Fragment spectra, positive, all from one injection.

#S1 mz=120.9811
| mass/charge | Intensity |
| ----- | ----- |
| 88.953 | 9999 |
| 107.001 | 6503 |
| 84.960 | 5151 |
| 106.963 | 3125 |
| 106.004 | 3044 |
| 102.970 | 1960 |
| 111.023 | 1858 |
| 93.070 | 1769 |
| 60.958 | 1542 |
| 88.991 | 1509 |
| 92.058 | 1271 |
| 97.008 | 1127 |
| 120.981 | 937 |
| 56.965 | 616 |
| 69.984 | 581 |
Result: Mass differences fit H2O to 102.970, 2 H2O to 84.960. Formula: undetermined. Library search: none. Retention time: 20.2 min.

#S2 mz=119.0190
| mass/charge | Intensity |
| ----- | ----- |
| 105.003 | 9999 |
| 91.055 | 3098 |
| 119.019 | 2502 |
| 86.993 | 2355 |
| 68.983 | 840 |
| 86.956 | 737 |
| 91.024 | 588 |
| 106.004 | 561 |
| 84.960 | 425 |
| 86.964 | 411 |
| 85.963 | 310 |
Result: Probably not a sample metabolite as such: magnesium adduct ion, MgC2H7O4+. Retention time: 20.2 min.

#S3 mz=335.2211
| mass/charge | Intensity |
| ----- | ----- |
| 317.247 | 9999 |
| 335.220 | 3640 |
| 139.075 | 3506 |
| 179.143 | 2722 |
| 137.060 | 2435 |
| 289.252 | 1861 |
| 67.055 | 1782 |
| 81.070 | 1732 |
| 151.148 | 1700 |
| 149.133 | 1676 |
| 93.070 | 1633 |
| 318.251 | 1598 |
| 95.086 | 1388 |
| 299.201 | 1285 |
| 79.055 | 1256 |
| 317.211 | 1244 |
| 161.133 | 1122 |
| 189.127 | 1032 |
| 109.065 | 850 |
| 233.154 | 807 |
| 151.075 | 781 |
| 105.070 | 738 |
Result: Mass differences fit H2O to 317.211, 2 H2O to 299.201. Fragments: 179.143 C12H19O+, 139.075 C8H11O2+. Composition C20H31O4+; not identified further. Retention time: 20.2 min.

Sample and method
Organism: Pavona decussata
Mass spectrometer: ThermoTM Q-ExactiveTM mass spectrometer
Preparation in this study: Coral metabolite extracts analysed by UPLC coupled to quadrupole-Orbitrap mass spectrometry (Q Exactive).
Material: coral
Dataset: Metabolomics of thermal stress-induced coral blenching
